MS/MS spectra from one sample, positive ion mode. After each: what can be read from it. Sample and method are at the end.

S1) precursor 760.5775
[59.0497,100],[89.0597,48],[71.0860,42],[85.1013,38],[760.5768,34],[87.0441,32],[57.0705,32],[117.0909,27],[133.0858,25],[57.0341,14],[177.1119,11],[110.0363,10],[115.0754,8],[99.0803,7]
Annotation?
C38H82NO13+; most likely C38H78O13 as [M+NH4]+. No structure assigned. Confidence 0.75. It comes off at 14.8 min. Energy setting: 30.
Possible structures for C38H78O13 [M+NH4]+ (probability): CCCCCCCCCCOCC(C)OCC(C)OCC(C)OCC(C)OCCOCCOCCOCCOCCOCCOCCOCCO (in silico), p=0.21; none of these, p=0.79
Peak assignments: 57.0341 C3H5O+; 57.0705 C4H9+; 59.0497 C3H7O+; 71.0860 C5H11+; 85.1013 C6H13+; 87.0441 C4H7O2+; 89.0597 C4H9O2+; 99.0803 C6H11O+; 115.0754 C6H11O2+; 117.0909 C6H13O2+; 177.1119 C8H17O4+; 760.5768 precursor

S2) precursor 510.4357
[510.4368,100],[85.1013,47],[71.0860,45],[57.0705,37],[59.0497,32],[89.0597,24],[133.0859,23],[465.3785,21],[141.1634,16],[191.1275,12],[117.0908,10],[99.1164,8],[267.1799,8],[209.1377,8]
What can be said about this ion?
[M+NH4]+ of C27H56O7; a weak lead is CCCCCCCCCCCCOCC(C)OCC(C)OCC(C)OCCOCCOCCO or something close to it. Likely class: Organooxygen compounds. Confidence 0.51. It comes off at 14.7 min. Energy setting: 30.
Possible structures for C27H56O7 [M+NH4]+ (probability): CCCCCCCCCCCCOCC(C)OCC(C)OCC(C)OCCOCCOCCO, p=0.11; none of these, p=0.89
Peak assignments: 57.0705 C4H9+; 59.0497 C3H7O+; 71.0860 C5H11+; 85.1013 C6H13+; 99.1164 C7H15+; 117.0908 C6H13O2+; 141.1634 C10H21+; 191.1275 C9H19O4+; 209.1377 C9H21O5+; 267.1799 C12H27O6+; 465.3785 C25H53O7+; 510.4368 precursor

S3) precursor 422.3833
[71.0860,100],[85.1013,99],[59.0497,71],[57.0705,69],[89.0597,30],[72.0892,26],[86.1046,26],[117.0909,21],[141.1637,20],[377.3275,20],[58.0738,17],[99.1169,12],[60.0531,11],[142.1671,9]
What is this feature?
C23H52NO5+; most likely C23H48O5 as [M+NH4]+. No structure assigned. Confidence 0.78. It comes off at 14.8 min. Energy setting: 30.
Possible structures for C23H48O5 [M+NH4]+ (probability): CCCCCCCCCCOCC(C)OCC(C)OCC(C)OCC(C)OC (in silico), p=0.07; CCCCCCCCCCCCCOCC(C)OCC(C)OCCOCCO, p=0.05; none of these, p=0.88
Peak assignments: 57.0705 C4H9+; 59.0497 C3H7O+; 71.0860 C5H11+; 85.1013 C6H13+; 99.1169 C7H15+; 117.0909 C6H13O2+; 141.1637 C10H21+; 377.3275 C21H45O5+

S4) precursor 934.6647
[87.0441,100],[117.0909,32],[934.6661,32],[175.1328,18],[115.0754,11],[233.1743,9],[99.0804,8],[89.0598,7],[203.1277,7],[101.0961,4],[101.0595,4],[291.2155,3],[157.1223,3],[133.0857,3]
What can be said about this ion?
Fragments with one fitting formula: 117.0909 C6H13O2+, 115.0754 C6H11O2+, 99.0804 C6H11O+, 89.0598 C4H9O2+, 87.0441 C4H7O2+. It comes off at 14.7 min. Energy setting: 30.

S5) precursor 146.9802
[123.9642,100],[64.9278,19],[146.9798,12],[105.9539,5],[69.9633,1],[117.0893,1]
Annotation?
Likely magnesium adduct ion: MgC2H4N2O2Cl+. Confidence 0.69. It comes off at 14.8 min. Energy setting: 30.

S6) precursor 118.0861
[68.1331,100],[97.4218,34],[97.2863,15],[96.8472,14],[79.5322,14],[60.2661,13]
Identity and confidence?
Tentative composition C5H12NO2+. A better scan would help confirm this. Much of the strong signal is not assigned to this ion. It comes off at 14.8 min. Energy setting: 30.

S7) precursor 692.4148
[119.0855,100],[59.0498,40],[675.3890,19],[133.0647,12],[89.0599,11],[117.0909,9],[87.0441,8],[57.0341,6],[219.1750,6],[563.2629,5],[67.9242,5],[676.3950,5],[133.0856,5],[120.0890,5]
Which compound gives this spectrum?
Formula candidates: C41H58NO8+ (score 0.57, explains 93%). Under C41H58NO8+: assigned ions: 675.3890 C41H55O8+, 563.2629 C33H39O8+, 219.1750 C15H23O+, 133.0647 C9H9O+, 119.0855 C9H11+, 117.0909 C6H13O2+, 87.0441 C4H7O2+, 59.0498 C3H7O+, 57.0341 C3H5O+. Losses from the precursor: NH3 to 675.3890. It comes off at 14.7 min. Energy setting: 30.

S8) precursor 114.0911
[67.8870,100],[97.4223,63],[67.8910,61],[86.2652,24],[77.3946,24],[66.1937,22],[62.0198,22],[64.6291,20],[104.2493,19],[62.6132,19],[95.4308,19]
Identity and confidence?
Tentative composition C6H12NO+. Much of the strong signal is not assigned to this ion. It comes off at 14.7 min. Energy setting: 30.

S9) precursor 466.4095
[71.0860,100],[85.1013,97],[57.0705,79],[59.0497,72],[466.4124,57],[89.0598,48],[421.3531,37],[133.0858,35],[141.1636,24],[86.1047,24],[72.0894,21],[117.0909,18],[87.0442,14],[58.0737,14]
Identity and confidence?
Tentative composition C25H56NO6+. Confidence 0.68. It comes off at 14.7 min. Energy setting: 30.
Possible structures for C25H52O6 [M+NH4]+ (probability): CCCCCCCCCCOCC(C)OCC(C)OCC(C)OCC(C)OCC(C)O (in silico), p=0.12; CCCCCCCCCCCCOCC(C)OCC(C)OCC(C)OCCOCCO, p=0.06; CCCCCCCCCCOC(C)COC(C)COC(C)COC(C)COC(C)CO, p=0.04; none of these, p=0.78
Peak assignments: 57.0705 C4H9+; 59.0497 C3H7O+; 71.0860 C5H11+; 85.1013 C6H13+; 87.0442 C4H7O2+; 117.0909 C6H13O2+; 141.1636 C10H21+; 421.3531 C23H49O6+; 466.4124 precursor

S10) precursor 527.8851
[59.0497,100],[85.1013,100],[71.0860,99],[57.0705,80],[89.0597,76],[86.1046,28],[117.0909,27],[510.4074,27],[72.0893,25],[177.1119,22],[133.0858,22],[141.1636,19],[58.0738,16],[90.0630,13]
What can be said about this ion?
Fragments with one fitting formula: 141.1636 C10H21+, 117.0909 C6H13O2+, 89.0597 C4H9O2+, 85.1013 C6H13+, 71.0860 C5H11+, 59.0497 C3H7O+, 57.0705 C4H9+. Possible markers: 89.0597 (polyethylene glycol unit). The spectrum may be mixed. It comes off at 14.7 min. Energy setting: 30.

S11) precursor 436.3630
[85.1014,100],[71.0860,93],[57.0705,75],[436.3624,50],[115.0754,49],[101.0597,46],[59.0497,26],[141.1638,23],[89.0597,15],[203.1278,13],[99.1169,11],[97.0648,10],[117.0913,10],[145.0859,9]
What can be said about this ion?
C23H50NO6+; most likely C23H46O6 as [M+NH4]+. No structure assigned. Confidence 0.81. It comes off at 14.7 min. Energy setting: 30.
Peak assignments: 57.0705 C4H9+; 59.0497 C3H7O+; 71.0860 C5H11+; 85.1014 C6H13+; 97.0648 C6H9O+; 99.1169 C7H15+; 101.0597 C5H9O2+; 115.0754 C6H11O2+; 117.0913 C6H13O2+; 141.1638 C10H21+; 145.0859 C7H13O3+; 203.1278 C10H19O4+; 436.3624 precursor

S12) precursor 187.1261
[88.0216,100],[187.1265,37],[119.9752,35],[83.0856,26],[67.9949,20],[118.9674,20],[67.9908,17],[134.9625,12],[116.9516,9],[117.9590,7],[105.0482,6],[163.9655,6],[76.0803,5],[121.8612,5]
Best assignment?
[M+H]+ of C9H18N2S, probably 3-cyclohexyl-1,1-dimethylthiourea, CN(C)C(=S)NC1CCCCC1. Confidence 0.71. It comes off at 14.8 min. Energy setting: 30.
Possible structures for C9H18N2S [M+H]+ (probability): 3-cyclohexyl-1,1-dimethylthiourea, CN(C)C(=S)NC1CCCCC1, p=0.71; none of these, p=0.29
Peak assignments: 83.0856 C6H11+ (*C1CCCCC1); 88.0216 C3H6NS+; 105.0482 C3H9N2S+; 187.1265 precursor

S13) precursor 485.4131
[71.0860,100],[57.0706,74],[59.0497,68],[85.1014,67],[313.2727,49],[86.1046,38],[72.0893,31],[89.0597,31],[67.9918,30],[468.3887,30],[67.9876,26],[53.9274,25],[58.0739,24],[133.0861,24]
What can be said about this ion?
Fragments with one fitting formula: 89.0597 C4H9O2+, 85.1014 C6H13+, 71.0860 C5H11+, 59.0497 C3H7O+, 57.0706 C4H9+. Possible markers: 89.0597 (polyethylene glycol unit). The spectrum may be mixed. It comes off at 14.7 min. Energy setting: 30.

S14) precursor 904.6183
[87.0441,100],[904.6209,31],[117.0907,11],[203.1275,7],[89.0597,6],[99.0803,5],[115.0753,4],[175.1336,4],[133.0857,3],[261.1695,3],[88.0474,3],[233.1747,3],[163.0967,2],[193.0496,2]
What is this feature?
Fragments with one fitting formula: 99.0803 C6H11O+, 89.0597 C4H9O2+, 87.0441 C4H7O2+. It comes off at 14.8 min. Energy setting: 30.

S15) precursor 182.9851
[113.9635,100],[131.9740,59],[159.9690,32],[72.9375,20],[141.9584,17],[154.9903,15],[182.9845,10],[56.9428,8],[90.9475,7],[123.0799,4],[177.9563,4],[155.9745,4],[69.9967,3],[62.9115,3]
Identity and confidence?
Reads as inorganic or metal-containing ion. Confidence 0.80. It comes off at 14.7 min. Energy setting: 30.

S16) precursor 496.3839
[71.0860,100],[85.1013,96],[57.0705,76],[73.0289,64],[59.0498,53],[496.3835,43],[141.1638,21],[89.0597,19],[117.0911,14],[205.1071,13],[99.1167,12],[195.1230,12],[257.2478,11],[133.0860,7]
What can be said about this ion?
C25H54NO8+; most likely C25H50O8 as [M+NH4]+. No structure assigned. Likely class: Carboxylic acids and derivatives. A better scan would help confirm this. Confidence 0.87. It comes off at 14.8 min. Energy setting: 30.
Possible structures for C25H50O8 [M+NH4]+ (probability): CCCCCCCCCCCCOCCOCCOCCOCCOCCOCCOC=O (in silico), p=0.15; none of these, p=0.85
Peak assignments: 57.0705 C4H9+; 59.0498 C3H7O+; 71.0860 C5H11+; 73.0289 C3H5O2+; 85.1013 C6H13+; 89.0597 C4H9O2+; 99.1167 C7H15+; 117.0911 C6H13O2+; 141.1638 C10H21+; 195.1230 C8H19O5+; 205.1071 C9H17O5+; 257.2478 C16H33O2+; 496.3835 precursor

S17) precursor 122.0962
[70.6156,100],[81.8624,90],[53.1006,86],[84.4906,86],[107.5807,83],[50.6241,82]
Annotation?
Tentative composition C8H12N+. A better scan would help confirm this. Much of the strong signal is not assigned to this ion. It comes off at 14.8 min. Energy setting: 30.

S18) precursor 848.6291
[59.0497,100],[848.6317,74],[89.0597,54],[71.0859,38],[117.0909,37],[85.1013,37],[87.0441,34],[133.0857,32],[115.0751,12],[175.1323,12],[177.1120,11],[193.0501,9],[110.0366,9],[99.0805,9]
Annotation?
Tentative composition C42H90NO15+. Confidence 0.69. It comes off at 14.8 min. Energy setting: 30.
Possible structures for C42H86O15 [M+NH4]+ (probability): CCCCCCCCCCOCC(C)OCC(C)OCC(C)OCC(C)OCCOCCOCCOCCOCCOCCOCCOCCOCCOCCO (in silico), p=0.21; none of these, p=0.79
Peak assignments: 59.0497 C3H7O+; 71.0859 C5H11+; 85.1013 C6H13+; 87.0441 C4H7O2+; 89.0597 C4H9O2+; 99.0805 C6H11O+; 115.0751 C6H11O2+; 117.0909 C6H13O2+; 175.1323 C9H19O3+; 177.1120 C8H17O4+; 193.0501 C10H9O4+; 848.6317 precursor

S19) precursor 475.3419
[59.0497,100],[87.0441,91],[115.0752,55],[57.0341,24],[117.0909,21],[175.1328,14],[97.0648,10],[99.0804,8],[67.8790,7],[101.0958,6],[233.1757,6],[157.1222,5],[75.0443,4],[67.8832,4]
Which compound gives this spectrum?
Formula candidates: C29H47O5+ (score 0.89, explains 86%). Under C29H47O5+: fragments: 233.1757 C12H25O4+, 175.1328 C9H19O3+, 157.1222 C9H17O2+, 117.0909 C6H13O2+, 115.0752 C6H11O2+, 101.0958 C6H13O+, 99.0804 C6H11O+, 97.0648 C6H9O+, 87.0441 C4H7O2+, 75.0443 C3H7O2+, 59.0497 C3H7O+, 57.0341 C3H5O+. It comes off at 14.7 min. Energy setting: 30.

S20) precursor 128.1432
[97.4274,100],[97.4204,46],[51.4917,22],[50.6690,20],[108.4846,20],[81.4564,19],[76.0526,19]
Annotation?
Composition C8H18N+; not identified further. A better scan would help confirm this. Much of the strong signal is not assigned to this ion. It comes off at 14.8 min. Energy setting: 30.

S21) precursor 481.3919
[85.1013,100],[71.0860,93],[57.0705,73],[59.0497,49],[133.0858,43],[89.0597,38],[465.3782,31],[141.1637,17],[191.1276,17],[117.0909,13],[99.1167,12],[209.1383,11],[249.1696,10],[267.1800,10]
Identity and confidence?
Tentative composition C25H54NO7+. The selected precursor is its M+1 isotope peak. Confidence 0.69. It comes off at 14.7 min. Energy setting: 30.

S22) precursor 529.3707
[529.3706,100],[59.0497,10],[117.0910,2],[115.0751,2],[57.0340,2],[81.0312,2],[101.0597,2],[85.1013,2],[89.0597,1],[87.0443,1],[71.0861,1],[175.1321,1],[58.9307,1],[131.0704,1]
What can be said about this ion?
Formula candidates: C27H54NaO8+ (score 0.34, explains 92%). Fragments with one fitting formula: 131.0704 C6H11O3+, 117.0910 C6H13O2+, 115.0751 C6H11O2+, 101.0597 C5H9O2+, 89.0597 C4H9O2+, 87.0443 C4H7O2+, 85.1013 C6H13+, 71.0861 C5H11+, 59.0497 C3H7O+, 57.0340 C3H5O+. It comes off at 14.7 min. Energy setting: 30.

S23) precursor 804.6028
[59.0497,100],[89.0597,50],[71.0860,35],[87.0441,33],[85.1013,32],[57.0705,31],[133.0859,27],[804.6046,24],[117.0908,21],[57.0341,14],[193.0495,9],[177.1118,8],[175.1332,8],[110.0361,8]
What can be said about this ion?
C40H86NO14+; most likely C40H82O14 as [M+NH4]+. No structure assigned. Confidence 0.74. It comes off at 14.7 min. Energy setting: 30.
Possible structures for C40H82O14 [M+NH4]+ (probability): CCCCCCCCCCOCC(C)OCC(C)OCC(C)OCC(C)OCCOCCOCCOCCOCCOCCOCCOCCOCCO (in silico), p=0.15; none of these, p=0.85
Peak assignments: 57.0341 C3H5O+; 57.0705 C4H9+; 59.0497 C3H7O+; 71.0860 C5H11+; 85.1013 C6H13+; 87.0441 C4H7O2+; 89.0597 C4H9O2+; 117.0908 C6H13O2+; 175.1332 C9H19O3+; 177.1118 C8H17O4+; 193.0495 C10H9O4+; 804.6046 precursor

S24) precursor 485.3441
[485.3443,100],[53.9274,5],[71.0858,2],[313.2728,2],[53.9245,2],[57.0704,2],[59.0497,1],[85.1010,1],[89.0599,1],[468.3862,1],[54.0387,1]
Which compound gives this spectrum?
Tentative composition C25H50NaO7+. Another ion of the same compound would help confirm this. Confidence 0.72. It comes off at 14.7 min. Energy setting: 30.
Peak assignments: 57.0704 C4H9+; 59.0497 C3H7O+; 71.0858 C5H11+; 85.1010 C6H13+; 313.2728 C19H37O3+; 485.3443 precursor

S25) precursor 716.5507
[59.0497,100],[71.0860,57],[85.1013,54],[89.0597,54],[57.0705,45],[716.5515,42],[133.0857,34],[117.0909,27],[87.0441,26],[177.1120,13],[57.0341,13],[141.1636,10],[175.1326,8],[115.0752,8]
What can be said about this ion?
C36H78NO12+; most likely C36H74O12 as [M+NH4]+. No structure assigned. Likely class: Organooxygen compounds. Confidence 0.83. It comes off at 14.8 min. Energy setting: 30.
Possible structures for C36H74O12 [M+NH4]+ (probability): CCCCCCCCCCOCC(C)OCC(C)OCC(C)OCC(C)OCCOCCOCCOCCOCCOCCOCCO (in silico), p=0.16; none of these, p=0.84
Peak assignments: 57.0341 C3H5O+; 57.0705 C4H9+; 59.0497 C3H7O+; 71.0860 C5H11+; 85.1013 C6H13+; 87.0441 C4H7O2+; 89.0597 C4H9O2+; 115.0752 C6H11O2+; 117.0909 C6H13O2+; 141.1636 C10H21+; 175.1326 C9H19O3+; 177.1120 C8H17O4+; 716.5515 precursor

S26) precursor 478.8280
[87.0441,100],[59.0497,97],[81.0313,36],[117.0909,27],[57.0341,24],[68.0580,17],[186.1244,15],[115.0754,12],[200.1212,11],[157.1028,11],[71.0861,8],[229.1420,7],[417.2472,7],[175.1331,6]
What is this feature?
Fragments with one fitting formula: 117.0909 C6H13O2+, 115.0754 C6H11O2+, 87.0441 C4H7O2+, 71.0861 C5H11+, 59.0497 C3H7O+, 57.0341 C3H5O+. It comes off at 14.7 min. Energy setting: 30.

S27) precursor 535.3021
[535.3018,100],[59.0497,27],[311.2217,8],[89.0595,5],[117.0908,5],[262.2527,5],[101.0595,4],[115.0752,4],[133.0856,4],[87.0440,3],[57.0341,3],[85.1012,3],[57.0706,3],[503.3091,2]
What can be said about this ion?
Formula candidates: C28H43N2O8+ (score 0.27, explains 86%). Fragments with one fitting formula: 117.0908 C6H13O2+, 115.0752 C6H11O2+, 101.0595 C5H9O2+, 89.0595 C4H9O2+, 87.0440 C4H7O2+, 85.1012 C6H13+, 59.0497 C3H7O+, 57.0706 C4H9+, 57.0341 C3H5O+. Possible markers: 89.0595 (polyethylene glycol unit). It comes off at 14.8 min. Energy setting: 30.

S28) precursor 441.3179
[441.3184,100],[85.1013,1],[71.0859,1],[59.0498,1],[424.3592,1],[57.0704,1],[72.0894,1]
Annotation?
C23H46NaO6+; most likely C23H46O6 as [M+Na]+. No structure assigned. Another ion of the same compound would help confirm this. Confidence 0.75. It comes off at 14.8 min. Energy setting: 30.
Peak assignments: 57.0704 C4H9+; 59.0498 C3H7O+; 71.0859 C5H11+; 85.1013 C6H13+; 441.3184 precursor

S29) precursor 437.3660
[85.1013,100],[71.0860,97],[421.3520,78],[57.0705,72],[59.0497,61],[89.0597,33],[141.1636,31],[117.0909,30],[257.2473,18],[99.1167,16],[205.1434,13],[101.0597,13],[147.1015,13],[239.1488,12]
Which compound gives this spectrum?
Tentative composition C23H50NO6+. The selected precursor is its M+1 isotope peak. Confidence 0.68. It comes off at 14.8 min. Energy setting: 30.

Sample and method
Acquired on: Thermo Scientific Q Exactive Plus
